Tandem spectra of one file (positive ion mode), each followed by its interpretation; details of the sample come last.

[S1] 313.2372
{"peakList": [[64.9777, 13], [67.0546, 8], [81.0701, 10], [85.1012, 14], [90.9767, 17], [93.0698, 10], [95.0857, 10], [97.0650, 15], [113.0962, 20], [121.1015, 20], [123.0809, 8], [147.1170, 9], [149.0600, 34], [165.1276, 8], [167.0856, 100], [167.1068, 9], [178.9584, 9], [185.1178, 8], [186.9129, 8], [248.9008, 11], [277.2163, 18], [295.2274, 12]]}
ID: Tentative composition C18H33O4+. Confidence 0.69. Retention 4.5 min.
Peaks:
  m/z 67.0546 C5H7+
  m/z 81.0701 C6H9+
  m/z 85.1012 C6H13+
  m/z 93.0698 C7H9+
  m/z 95.0857 C7H11+
  m/z 97.0650 C6H9O+
  m/z 113.0962 C7H13O+
  m/z 121.1015 C9H13+ (C9H20O4 lost)
  m/z 123.0809 C8H11O+ (C10H22O3 lost)
  m/z 147.1170 C11H15+ (C7H18O4 lost)
  m/z 149.0600 C9H9O2+ (C9H24O2 lost)
  m/z 165.1276 C11H17O+ (C7H16O3 lost)
  m/z 167.1068 C10H15O2+ (C8H18O2 lost)
  m/z 185.1178 C10H17O3+ (C8H16O lost)
  m/z 277.2163 C18H29O2+ (2 H2O lost)
  m/z 295.2274 C18H31O3+ (H2O lost)

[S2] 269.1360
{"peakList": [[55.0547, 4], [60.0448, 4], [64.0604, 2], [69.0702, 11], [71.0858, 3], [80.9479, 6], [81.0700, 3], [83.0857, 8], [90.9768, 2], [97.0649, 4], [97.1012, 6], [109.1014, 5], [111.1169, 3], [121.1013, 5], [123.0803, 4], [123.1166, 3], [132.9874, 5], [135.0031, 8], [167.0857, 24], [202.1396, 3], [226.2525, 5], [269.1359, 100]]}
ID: Composition C12H22NaO5+; not identified further. This ion alone may not settle the call. Confidence 0.97. Retention 4.5 min.
Peaks:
  m/z 55.0547 C4H7+
  m/z 69.0702 C5H9+
  m/z 71.0858 C5H11+ (C7H11NaO5 lost)
  m/z 81.0700 C6H9+ (C6H13NaO5 lost)
  m/z 83.0857 C6H11+ (C6H11NaO5 lost)
  m/z 97.0649 C6H9O+ (C6H13NaO4 lost)
  m/z 97.1012 C7H13+ (C5H9NaO5 lost)
  m/z 109.1014 C8H13+ (C4H9NaO5 lost)
  m/z 111.1169 C8H15+ (C4H7NaO5 lost)
  m/z 121.1013 C9H13+ (C3H9NaO5 lost)
  m/z 123.0803 C8H11O+ (C4H11NaO4 lost)
  m/z 123.1166 C9H15+ (C3H7NaO5 lost)
  m/z 269.1359 precursor

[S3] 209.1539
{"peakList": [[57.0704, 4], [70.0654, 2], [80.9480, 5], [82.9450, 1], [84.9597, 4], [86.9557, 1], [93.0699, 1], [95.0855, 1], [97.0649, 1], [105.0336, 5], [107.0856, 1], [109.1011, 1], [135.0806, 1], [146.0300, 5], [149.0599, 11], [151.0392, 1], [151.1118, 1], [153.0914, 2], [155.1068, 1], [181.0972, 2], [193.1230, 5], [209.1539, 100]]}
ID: Precursor loses C4H8 to 153.0914. Small ions: 155.1068 C9H15O2+, 135.0806 C9H11O+, 109.1011 C8H13+, 107.0856 C8H11+, 97.0649 C6H9O+, 95.0855 C7H11+, 93.0699 C7H9+, 57.0704 C4H9+. Retention 4.6 min.

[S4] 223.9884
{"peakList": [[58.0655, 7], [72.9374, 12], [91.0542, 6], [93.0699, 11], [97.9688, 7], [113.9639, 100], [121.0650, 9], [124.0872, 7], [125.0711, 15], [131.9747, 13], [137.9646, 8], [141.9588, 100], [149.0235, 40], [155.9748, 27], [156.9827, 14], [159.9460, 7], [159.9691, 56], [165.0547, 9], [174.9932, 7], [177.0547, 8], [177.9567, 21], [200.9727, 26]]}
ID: Reads as inorganic or metal-containing ion. Confidence 0.80. Retention 4.5 min.

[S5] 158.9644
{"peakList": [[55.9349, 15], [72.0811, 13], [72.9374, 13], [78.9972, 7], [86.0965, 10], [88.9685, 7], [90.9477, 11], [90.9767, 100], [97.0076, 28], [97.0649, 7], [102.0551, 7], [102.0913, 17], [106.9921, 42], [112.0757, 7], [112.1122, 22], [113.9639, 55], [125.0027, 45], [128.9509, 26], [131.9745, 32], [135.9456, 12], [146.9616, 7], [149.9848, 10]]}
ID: Unknown. Retention 4.5 min.

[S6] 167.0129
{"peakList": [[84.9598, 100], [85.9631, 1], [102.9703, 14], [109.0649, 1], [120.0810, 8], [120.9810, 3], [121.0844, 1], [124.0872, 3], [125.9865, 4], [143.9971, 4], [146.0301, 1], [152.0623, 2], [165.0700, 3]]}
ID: Likely calcium adduct ion: CaC5H7N2O2+. Confidence 0.86. Retention 4.5 min.

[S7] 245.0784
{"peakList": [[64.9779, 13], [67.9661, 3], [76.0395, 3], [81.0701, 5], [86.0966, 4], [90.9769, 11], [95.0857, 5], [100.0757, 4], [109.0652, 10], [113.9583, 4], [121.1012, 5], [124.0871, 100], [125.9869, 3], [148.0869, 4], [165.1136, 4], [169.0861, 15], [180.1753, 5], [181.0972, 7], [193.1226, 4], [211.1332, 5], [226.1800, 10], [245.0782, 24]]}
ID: Composition C12H14NaO4+; not identified further. This ion alone may not settle the call. Retention 4.4 min.

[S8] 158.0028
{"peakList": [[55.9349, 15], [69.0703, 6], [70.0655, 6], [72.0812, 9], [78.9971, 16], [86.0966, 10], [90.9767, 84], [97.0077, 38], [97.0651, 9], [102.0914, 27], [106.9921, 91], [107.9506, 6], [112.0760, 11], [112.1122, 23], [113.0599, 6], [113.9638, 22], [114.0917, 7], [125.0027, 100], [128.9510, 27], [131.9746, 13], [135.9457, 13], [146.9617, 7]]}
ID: Unassigned. Retention 4.5 min.

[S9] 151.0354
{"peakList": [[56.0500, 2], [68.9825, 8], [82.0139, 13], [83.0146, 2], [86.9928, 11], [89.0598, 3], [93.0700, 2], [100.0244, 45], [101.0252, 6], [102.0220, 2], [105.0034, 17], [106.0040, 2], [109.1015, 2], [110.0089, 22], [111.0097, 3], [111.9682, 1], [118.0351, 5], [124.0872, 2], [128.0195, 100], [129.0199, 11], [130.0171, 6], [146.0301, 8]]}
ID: Likely magnesium adduct ion: MgC5H7N2O2+. Confidence 0.79. Retention 4.6 min.

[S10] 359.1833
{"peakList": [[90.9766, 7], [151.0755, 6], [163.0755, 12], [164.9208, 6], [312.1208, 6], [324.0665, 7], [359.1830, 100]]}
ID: Tentative composition C19H28NaO5+. This ion alone may not settle the call. Retention 4.6 min.

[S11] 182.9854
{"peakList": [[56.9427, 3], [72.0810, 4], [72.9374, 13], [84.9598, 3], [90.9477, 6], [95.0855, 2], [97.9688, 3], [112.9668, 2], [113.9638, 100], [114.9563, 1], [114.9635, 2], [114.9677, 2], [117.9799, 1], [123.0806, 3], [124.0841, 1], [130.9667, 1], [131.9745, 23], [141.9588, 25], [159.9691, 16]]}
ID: Reads as inorganic or metal-containing ion. Confidence 0.80. Retention 4.4 min.

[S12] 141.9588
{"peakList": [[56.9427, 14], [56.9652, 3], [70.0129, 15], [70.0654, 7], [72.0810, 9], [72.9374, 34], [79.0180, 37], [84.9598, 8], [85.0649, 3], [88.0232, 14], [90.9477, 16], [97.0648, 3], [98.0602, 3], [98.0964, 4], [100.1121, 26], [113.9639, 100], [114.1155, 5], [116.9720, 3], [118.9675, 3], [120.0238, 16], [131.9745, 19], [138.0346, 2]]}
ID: Likely iron adduct ion: FeC3H4NO2+. Confidence 0.97. Retention 4.5 min.

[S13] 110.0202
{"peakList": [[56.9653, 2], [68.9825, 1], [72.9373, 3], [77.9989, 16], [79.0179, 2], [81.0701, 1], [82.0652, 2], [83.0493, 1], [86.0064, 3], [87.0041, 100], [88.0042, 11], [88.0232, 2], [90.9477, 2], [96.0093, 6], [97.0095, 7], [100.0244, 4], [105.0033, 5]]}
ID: Likely magnesium adduct ion: MgC2H4N3O+. Confidence 0.91. Retention 4.5 min.

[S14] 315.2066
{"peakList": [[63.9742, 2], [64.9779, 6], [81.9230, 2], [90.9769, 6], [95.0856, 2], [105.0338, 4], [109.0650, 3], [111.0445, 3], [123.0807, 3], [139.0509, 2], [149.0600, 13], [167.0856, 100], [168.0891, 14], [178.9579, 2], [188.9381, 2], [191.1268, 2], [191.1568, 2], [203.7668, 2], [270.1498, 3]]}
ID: Tentative composition C19H27N2O2+. Confidence 0.51. Retention 4.4 min.
Peaks:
  m/z 149.0600 C9H9O2+ (C10H18N2 lost)
  m/z 167.0856 C13H11+ (C6H16N2O2 lost)
Possible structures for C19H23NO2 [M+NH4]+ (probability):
  4-(2-benzhydryloxyethyl)morpholine, c1ccc(C(OCCN2CCOCC2)c2ccccc2)cc1: 0.12
  something else: 0.88

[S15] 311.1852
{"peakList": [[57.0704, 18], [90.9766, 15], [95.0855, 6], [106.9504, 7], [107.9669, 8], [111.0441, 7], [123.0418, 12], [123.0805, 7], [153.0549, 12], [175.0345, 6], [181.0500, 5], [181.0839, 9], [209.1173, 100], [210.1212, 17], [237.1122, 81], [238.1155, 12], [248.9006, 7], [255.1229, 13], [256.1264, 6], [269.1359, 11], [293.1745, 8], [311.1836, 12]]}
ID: Likely formula C17H26O5 ([M+H]+, ion C17H27O5+). Confidence 0.77. Retention 4.6 min.
Peaks:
  m/z 57.0704 C4H9+
  m/z 95.0855 C7H11+
  m/z 111.0441 C6H7O2+
  m/z 123.0805 C8H11O+ (C9H16O4 lost)
  m/z 153.0549 C8H9O3+ (C9H18O2 lost)
  m/z 181.0500 C9H9O4+ (C8H18O lost)
  m/z 209.1173 C12H17O3+ (C5H10O2 lost)
  m/z 237.1122 C13H17O4+ (C4H10O lost)
  m/z 255.1229 C13H19O5+ (C4H8 lost)
  m/z 293.1745 C17H25O4+ (H2O lost)
  m/z 311.1836 precursor

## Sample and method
This injection: a blank or control run
